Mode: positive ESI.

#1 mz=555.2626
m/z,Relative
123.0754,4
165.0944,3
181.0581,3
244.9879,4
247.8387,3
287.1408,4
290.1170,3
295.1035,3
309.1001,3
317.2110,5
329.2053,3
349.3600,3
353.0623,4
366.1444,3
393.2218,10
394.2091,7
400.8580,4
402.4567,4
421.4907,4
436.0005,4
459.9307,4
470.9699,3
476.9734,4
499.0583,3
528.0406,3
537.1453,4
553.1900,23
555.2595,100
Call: Best ion formula, uncertain: C22H44NaO14+. This scan alone may not settle the call. Retention 2.4 min.

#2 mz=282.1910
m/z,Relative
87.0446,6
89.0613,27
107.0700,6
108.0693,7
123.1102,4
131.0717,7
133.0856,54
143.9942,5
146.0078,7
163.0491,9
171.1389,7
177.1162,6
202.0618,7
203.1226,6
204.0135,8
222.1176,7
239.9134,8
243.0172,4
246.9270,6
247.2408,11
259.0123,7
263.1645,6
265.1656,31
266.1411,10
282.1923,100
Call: Composition C12H28NO6+; not identified further. Retention 2.4 min.

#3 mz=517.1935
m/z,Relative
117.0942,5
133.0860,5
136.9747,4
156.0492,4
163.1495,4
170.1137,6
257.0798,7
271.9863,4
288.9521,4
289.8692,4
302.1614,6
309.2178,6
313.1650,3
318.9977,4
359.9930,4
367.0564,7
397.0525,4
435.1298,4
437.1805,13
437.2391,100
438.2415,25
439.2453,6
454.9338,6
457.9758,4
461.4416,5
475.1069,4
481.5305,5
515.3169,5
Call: Best ion formula, uncertain: C18H38NaO13S+. This ion alone may not settle the call. Retention 2.4 min.

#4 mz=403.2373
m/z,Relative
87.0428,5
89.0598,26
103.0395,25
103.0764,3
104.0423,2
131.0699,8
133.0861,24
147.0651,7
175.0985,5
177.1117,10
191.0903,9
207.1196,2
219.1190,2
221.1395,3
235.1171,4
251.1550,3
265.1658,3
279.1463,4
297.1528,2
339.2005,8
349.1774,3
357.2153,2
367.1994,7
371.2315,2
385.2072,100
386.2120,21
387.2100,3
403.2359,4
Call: Likely magnesium adduct ion: MgC14H36N4O6Na+. Retention 2.5 min.

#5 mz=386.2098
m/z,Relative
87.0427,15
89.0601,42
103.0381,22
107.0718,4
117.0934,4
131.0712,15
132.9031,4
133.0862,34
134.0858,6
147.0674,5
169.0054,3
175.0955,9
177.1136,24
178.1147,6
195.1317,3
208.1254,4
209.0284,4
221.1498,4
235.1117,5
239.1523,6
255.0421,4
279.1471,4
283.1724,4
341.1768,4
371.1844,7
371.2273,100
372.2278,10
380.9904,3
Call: Likely magnesium adduct ion: MgC13H34N2O9+. This scan alone may not settle the call. Retention 2.5 min.

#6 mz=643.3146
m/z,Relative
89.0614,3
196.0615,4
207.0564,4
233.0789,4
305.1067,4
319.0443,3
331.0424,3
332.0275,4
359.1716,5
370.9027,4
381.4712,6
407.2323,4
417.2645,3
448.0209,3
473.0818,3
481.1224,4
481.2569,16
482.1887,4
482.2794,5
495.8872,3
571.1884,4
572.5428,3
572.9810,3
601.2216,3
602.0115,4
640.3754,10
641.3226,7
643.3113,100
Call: Best ion formula, uncertain: C26H52NaO16+. This scan alone may not settle the call. Retention 2.6 min.

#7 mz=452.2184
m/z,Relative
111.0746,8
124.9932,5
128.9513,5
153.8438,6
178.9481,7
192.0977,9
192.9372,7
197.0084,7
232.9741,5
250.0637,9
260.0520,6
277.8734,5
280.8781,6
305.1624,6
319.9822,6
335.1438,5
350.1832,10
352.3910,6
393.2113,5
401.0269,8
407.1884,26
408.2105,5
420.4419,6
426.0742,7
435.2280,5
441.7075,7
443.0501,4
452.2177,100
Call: Best ion formula, uncertain: C25H30N3O5+. Retention 2.6 min.

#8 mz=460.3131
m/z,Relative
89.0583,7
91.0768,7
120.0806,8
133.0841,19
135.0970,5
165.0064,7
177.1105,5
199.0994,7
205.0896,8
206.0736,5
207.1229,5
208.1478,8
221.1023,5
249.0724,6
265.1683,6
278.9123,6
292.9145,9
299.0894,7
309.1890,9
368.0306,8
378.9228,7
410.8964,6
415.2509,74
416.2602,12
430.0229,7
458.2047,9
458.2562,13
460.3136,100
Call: Best ion formula, uncertain: C20H46NO10+. This scan alone may not settle the call. Retention 2.6 min.

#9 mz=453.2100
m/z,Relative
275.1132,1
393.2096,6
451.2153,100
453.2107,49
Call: Composition C18H38KO10+; not identified further. This ion alone may not settle the call. Much of the strong signal is not assigned to this ion. Retention 2.6 min.

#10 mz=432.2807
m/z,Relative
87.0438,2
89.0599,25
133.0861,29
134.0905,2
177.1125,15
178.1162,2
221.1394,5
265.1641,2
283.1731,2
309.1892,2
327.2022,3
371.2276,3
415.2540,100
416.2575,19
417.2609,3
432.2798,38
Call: Likely Nonaethylene glycol, OCCOCCOCCOCCOCCOCCOCCOCCOCCO (C18H38O10, [M+NH4]+). Class: Organooxygen compounds. Retention 2.6 min.
Structure candidates for C18H38O10 [M+NH4]+, most likely first: Nonaethylene glycol, OCCOCCOCCOCCOCCOCCOCCOCCOCCO: 87%; something else: 13%
Peak assignments: 89.0599 C4H9O2+ (piece *CCOCCO); 177.1125 C8H17O4+ (piece *CCOCCOCCOCCO); 415.2540 C18H39O10+; 432.2798 C18H42NO10+ precursor

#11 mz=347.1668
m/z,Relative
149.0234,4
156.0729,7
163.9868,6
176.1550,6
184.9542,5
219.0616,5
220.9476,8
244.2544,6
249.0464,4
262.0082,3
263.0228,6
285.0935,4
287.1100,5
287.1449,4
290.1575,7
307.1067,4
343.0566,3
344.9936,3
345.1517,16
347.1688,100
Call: Composition C14H28NaO8+; not identified further. This ion alone may not settle the call. Retention 2.7 min.

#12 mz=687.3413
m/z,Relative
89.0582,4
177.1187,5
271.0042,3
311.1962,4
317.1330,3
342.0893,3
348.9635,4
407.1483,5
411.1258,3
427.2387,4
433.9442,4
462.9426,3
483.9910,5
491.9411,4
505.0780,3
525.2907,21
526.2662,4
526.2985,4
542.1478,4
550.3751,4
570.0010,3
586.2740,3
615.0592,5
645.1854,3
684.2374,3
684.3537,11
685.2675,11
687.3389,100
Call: Best ion formula, uncertain: C28H56NaO17+. This scan alone may not settle the call. Retention 2.7 min.

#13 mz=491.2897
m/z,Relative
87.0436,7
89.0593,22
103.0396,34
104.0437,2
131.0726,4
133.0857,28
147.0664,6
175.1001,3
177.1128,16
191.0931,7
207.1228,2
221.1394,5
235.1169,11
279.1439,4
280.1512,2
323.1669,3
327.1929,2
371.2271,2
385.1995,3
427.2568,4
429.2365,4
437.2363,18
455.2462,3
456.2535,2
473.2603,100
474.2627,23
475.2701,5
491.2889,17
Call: Best ion formula, uncertain: C28H44O5P+. This spectrum alone may not be enough to confirm it. Retention 2.7 min.

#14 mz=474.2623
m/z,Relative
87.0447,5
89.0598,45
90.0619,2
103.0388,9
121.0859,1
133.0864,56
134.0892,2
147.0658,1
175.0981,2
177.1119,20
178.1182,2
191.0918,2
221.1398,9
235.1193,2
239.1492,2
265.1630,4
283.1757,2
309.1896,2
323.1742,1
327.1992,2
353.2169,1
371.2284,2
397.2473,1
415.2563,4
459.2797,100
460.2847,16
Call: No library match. No formula scored well. Fragments with one fitting formula: 103.0388 C4H7O3+, 89.0598 C4H9O2+, 87.0447 C4H7O2+. Often a marker: 89.0598 (polyethylene glycol unit); isomers are possible. Retention 2.7 min.

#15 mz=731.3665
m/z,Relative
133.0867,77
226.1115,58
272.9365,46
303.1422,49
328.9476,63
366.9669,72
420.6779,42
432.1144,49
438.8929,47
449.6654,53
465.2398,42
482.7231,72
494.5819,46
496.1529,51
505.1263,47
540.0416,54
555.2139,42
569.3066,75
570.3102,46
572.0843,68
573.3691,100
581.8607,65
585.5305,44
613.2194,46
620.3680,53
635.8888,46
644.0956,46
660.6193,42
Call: Best ion formula, uncertain: C30H60NaO18+. This ion alone may not settle the call. Retention 2.8 min.

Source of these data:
Species: Homo sapiens
MS platform: maXis
Study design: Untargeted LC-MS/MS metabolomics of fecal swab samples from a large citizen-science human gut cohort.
Material: feces
Extract: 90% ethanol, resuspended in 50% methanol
Clinical group: unhealthy (not otherwise specified)
Project: AmericanGut3K dataset
